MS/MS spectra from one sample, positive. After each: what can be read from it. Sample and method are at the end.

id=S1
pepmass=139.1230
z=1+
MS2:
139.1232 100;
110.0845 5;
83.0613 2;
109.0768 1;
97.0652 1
C8H15N2+; most likely C8H14N2 as [M+H]+. No structure assigned. Confidence 0.81. Retention 123 s. Collision energy 30.
Annotated peaks: 83.0613 = C4H7N2+ loss of C4H8; 109.0768 = C6H9N2+ loss of C2H6; 139.1232 = precursor

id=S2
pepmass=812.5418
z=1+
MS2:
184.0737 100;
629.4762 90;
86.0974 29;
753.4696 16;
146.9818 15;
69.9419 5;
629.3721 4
Best ion formula, uncertain: C42H80NNaO10P+. Confidence 0.57. Retention 123 s. Collision energy 30.
Annotated peaks: 86.0974 = C5H12N+; 146.9818 = C2H5NaO4P+; 629.4762 = C39H66O4P+; 753.4696 = C39H71NaO10P+ loss of C3H9N

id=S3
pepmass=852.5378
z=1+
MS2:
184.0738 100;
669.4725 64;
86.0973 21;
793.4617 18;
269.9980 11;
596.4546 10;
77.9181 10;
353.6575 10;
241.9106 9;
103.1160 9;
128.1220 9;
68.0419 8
Best ion formula, uncertain: C44H80NNaO11P+. This ion alone may not settle the call. Confidence 0.77. Retention 123 s. Collision energy 30.
Annotated peaks: 86.0973 = C5H12N+

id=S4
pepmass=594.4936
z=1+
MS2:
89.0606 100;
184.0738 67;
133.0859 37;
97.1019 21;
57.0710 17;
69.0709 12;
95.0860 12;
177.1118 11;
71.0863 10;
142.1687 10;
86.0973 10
Formula: undetermined. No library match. Retention 124 s. Collision energy 30.

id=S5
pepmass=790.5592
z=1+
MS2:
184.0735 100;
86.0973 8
Best ion formula, uncertain: C42H81NO10P+. Confidence 0.83. Retention 124 s. Collision energy 30.
Annotated peaks: 86.0973 = C5H12N+; 184.0735 = C9H12O4+•

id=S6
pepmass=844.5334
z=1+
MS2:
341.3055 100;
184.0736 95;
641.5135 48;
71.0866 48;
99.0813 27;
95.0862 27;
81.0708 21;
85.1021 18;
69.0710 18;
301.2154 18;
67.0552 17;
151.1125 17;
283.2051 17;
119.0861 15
Best ion formula, uncertain: C44H79NO12P+. Confidence 0.77. Retention 124 s. Collision energy 30.
Annotated peaks: 67.0552 = C5H7+; 69.0710 = C5H9+; 71.0866 = C5H11+; 81.0708 = C6H9+; 85.1021 = C6H13+; 95.0862 = C7H11+; 99.0813 = C6H11O+; 119.0861 = C9H11+; 151.1125 = C10H15O+; 184.0736 = C5H15NO4P+; 283.2051 = C13H32O4P+; 641.5135 = C34H74O8P+

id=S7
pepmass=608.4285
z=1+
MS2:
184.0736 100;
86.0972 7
Likely the lipid PC 23:0 (C31H62NO8P, [M+H]+). Confidence 0.88. Retention 124 s. Collision energy 30.
Annotated peaks: 86.0972 = C5H12N+; 184.0736 = C5H15NO4P+

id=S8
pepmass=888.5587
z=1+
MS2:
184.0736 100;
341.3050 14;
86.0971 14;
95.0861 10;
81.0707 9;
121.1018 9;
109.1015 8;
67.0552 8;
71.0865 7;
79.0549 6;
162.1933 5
Formula: undetermined. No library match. Retention 125 s. Collision energy 30.

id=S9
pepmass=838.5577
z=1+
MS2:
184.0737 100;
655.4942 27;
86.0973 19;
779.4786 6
Best ion formula, uncertain: C44H82NNaO10P+. This ion alone may not settle the call. Confidence 0.79. Retention 125 s. Collision energy 30.
Annotated peaks: 86.0973 = C5H12N+

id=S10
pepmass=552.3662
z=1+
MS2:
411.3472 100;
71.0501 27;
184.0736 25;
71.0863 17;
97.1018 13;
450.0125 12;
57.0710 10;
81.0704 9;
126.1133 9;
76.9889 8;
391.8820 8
Best ion formula, uncertain: C27H55NO8P+. Retention 125 s. Collision energy 30.

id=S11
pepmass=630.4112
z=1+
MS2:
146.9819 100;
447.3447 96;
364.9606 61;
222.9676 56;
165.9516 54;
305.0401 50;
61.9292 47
Best ion formula, uncertain: C31H62NNaO8P+. This scan alone may not settle the call. Retention 125 s. Collision energy 30.

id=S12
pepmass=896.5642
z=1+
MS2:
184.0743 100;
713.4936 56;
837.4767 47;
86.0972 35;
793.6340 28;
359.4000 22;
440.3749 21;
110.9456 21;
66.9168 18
C48H83NO12P+; most likely C48H82NO12P as [M+H]+. No structure assigned. Confidence 0.72. Retention 125 s. Collision energy 30.
Chance of each structure for C48H82NO12P [M+H]+: CCCCCC(O)C=CC1C(=O)CC(O)C1CC=CCCCC(=O)OCC(COP(=O)([O-])OCC[N+](C)(C)C)OC(=O)CCCCCCCCCCc1oc(CCC)c(C)c1C (0.11); CCCCCC(O)C=CC1C(=O)CC(O)C1CC=CCCCC(=O)OC(COC(=O)CCCCCCCCCCc1oc(CCC)c(C)c1C)COP(=O)([O-])OCC[N+](C)(C)C (0.04); CCCCCC(O)C=CC=CC=CC=CC(O)C(O)CCCC(=O)OCC(COP(=O)([O-])OCC[N+](C)(C)C)OC(=O)CCCCCCCCCCc1oc(CCC)c(C)c1C (0.04); CCCCCC(O)C=CC=CC=CC=CC(O)C(O)CCCC(=O)OC(COC(=O)CCCCCCCCCCc1oc(CCC)c(C)c1C)COP(=O)([O-])OCC[N+](C)(C)C (0.04); not listed (0.77)
Annotated peaks: 86.0972 = C5H12N+; 184.0743 = C5H15NO4P+; 440.3749 = C26H50NO4+; 713.4936 = C43H70O6P+

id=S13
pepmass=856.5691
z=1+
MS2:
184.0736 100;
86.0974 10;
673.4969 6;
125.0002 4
Best ion formula, uncertain: C44H84NNaO11P+. This ion alone may not settle the call. Confidence 0.71. Retention 126 s. Collision energy 30.
Annotated peaks: 86.0974 = C5H12N+

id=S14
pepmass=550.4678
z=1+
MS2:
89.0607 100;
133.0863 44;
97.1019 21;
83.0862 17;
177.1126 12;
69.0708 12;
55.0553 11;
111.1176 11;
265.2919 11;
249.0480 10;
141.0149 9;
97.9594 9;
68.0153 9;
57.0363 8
[M+NH4]+ of C30H60O7; a weak lead is CCCCCCCCC=CCCCCCCCCOCCOCCOCCOCCOCCOCCO or something close to it. Confidence 0.59. Retention 126 s. Collision energy 30.
Chance of each structure for C30H60O7 [M+NH4]+: CCCCCCCCC=CCCCCCCCCOCCOCCOCCOCCOCCOCCO (0.59); not listed (0.41)
Annotated peaks: 55.0553 = C4H7+; 69.0708 = C5H9+; 83.0862 = C6H11+; 97.1019 = C7H13+; 111.1176 = C8H15+; 265.2919 = C19H37+

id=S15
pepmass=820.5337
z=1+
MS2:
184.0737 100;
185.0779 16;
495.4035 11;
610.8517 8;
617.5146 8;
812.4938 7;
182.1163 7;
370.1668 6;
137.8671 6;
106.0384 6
C42H79NO12P+; most likely C42H78NO12P as [M+H]+. No structure assigned. Confidence 0.72. Retention 127 s. Collision energy 30.
Chance of each structure for C42H78NO12P [M+H]+: CCCCCCCCCCCCCC(=O)OCC(COP(=O)([O-])OCC[N+](C)(C)C)OC(=O)CCCCC(=O)CC1C(O)CC(O)C1C=CC(O)CCCCC (0.06); CCCCCCCCCCCCCC(=O)OC(COC(=O)CCCCC(=O)CC1C(O)CC(O)C1C=CC(O)CCCCC)COP(=O)([O-])OCC[N+](C)(C)C (0.04); not listed (0.90)
Annotated peaks: 184.0737 = C5H15NO4P+

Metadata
Organism: Homo sapiens
Instrument: Thermo Q Exactive Orbitrap
Method: reversed-phase C18, positive mode
Material: whole blood
Extract: methanol
Clinical group: healthy control
Sample metadata: disease state: Healthy control; sample source: Whole blood
Title: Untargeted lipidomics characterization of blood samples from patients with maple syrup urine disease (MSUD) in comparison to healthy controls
